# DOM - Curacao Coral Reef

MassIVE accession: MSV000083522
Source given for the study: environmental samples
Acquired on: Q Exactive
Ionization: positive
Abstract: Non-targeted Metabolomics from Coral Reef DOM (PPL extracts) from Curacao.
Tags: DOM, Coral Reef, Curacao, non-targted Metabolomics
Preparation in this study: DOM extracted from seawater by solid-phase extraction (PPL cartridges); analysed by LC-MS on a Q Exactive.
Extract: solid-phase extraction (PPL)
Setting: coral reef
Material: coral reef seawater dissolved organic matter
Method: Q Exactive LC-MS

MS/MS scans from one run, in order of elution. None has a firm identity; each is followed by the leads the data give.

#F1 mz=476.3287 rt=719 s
81.0701 4 C6H9+
85.0648 6
89.0597 7
91.0543 3
93.0699 4 C7H9+
95.0854 5 C7H11+
97.1012 3
109.1012 4 C8H13+
111.0797 3
111.1169 4 C8H15+
121.1009 4 C9H13+
122.9873 3
125.0962 3
131.0856 4
143.0857 3
145.1225 3
155.9389 3
166.1227 4
227.1420 4
235.0519 20 C12H12O3P+
269.1894 7
291.1146 40 C16H20O3P+ (C12H27N lost)
313.7753 3
347.1771 100 C20H28O3P+ (C8H19N lost)
387.4491 3
403.2392 40 C24H36O3P+ (C4H11N lost)
404.6997 3
459.3036 24 C28H44O3P+ (NH3 lost)
Call: [M+NH4]+ of C28H43O3P; best candidate, uncertain: bis(2,4-ditert-butylphenyl) hydrogen phosphite, CC(C)(C)c1ccc(OP(O)Oc2ccc(C(C)(C)C)cc2C(C)(C)C)c(C(C)(C)C)c1.
Possible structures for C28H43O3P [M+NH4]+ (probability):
- bis(2,4-ditert-butylphenyl) hydrogen phosphite, CC(C)(C)c1ccc(OP(O)Oc2ccc(C(C)(C)C)cc2C(C)(C)C)c(C(C)(C)C)c1: 53%
- other: 47%

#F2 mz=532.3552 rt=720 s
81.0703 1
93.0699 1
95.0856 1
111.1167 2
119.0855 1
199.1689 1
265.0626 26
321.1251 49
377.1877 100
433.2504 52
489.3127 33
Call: Formula candidates: C31H51NO4P+ (100% of fragment height).

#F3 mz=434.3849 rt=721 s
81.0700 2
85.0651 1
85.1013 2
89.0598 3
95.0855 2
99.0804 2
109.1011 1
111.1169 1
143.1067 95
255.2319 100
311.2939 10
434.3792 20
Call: Tentative composition C24H52NO5+. Another ion of the same compound would help confirm this.

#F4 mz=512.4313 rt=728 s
81.0702 21 C6H9+
83.0858 19 C6H11+
85.0649 12 C5H9O+
86.0601 61 C4H8NO+
87.0441 40 C4H7O2+
89.0598 38
95.0857 21 C7H11+
97.1013 15 C7H13+
107.0857 20 C8H11+
109.1011 20 C8H13+
111.0806 24 C7H11O+
111.1169 17 C8H15+
123.1168 18 C9H15+
133.0859 25
135.1163 11 C10H15+
147.1165 12 C11H15+
151.1120 11 C10H15O+
175.0966 46 C8H15O4+
175.1481 17 C13H19+
192.1227 23 C8H18NO4+
193.1584 11 C13H21O+
220.9763 25
228.1965 12 C13H26NO2+
261.1854 18 C17H25O2+
279.1956 35 C17H27O3+
285.2426 34 C17H33O3+
362.3414 100 C24H44NO+ (C6H14O4 lost)
512.4298 58 C30H58NO5+ (precursor)
Call: Tentative composition C30H58NO5+.

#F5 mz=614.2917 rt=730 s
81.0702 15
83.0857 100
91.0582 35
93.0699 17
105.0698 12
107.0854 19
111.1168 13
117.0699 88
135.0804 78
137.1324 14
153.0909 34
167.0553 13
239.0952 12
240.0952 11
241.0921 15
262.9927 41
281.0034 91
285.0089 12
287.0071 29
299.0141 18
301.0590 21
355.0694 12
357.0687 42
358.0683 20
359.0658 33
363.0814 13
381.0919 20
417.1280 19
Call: Fragments with one fitting formula: 137.1324 C10H17+, 135.0804 C9H11O+, 117.0699 C9H9+, 111.1168 C8H15+, 107.0854 C8H11+, 105.0698 C8H9+, 93.0699 C7H9+, 83.0857 C6H11+, 81.0702 C6H9+.

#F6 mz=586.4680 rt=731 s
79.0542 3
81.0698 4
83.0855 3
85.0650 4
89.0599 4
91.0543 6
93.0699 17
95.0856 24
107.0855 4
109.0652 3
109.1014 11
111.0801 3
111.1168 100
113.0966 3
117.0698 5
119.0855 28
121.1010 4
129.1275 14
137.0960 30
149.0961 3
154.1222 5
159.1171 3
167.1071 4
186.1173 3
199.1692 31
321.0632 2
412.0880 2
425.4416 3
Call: Formula candidates: C33H64NO7+ (100% of fragment height). If C33H64NO7+: peaks explained: 199.1692 C12H23O2+, 154.1222 C9H16NO+, 137.0960 C9H13O+, 129.1275 C8H17O+, 119.0855 C9H11+, 117.0698 C9H9+, 111.1168 C8H15+, 109.1014 C8H13+, 107.0855 C8H11+, 95.0856 C7H11+, 93.0699 C7H9+, 91.0543 C7H7+, 81.0698 C6H9+.

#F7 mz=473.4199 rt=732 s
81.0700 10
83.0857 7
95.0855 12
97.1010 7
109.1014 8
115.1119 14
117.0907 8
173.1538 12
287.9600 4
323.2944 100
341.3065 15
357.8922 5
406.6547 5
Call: Tentative composition C28H57O5+. Another ion of the same compound would help confirm this. Some main peaks are unassigned, so the spectrum may be mixed.

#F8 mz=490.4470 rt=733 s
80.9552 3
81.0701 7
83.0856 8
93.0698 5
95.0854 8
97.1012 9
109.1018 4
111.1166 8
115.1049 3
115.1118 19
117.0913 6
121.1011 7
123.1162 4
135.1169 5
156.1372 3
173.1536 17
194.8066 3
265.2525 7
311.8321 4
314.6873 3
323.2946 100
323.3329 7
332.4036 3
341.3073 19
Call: Fragments with one fitting formula: 173.1536 C10H21O2+, 121.1011 C9H13+, 117.0913 C6H13O2+, 115.1118 C7H15O+, 111.1166 C8H15+, 97.1012 C7H13+, 95.0854 C7H11+, 93.0698 C7H9+, 83.0856 C6H11+, 81.0701 C6H9+. Formula candidates: C28H60NO5+ (57% of fragment height).
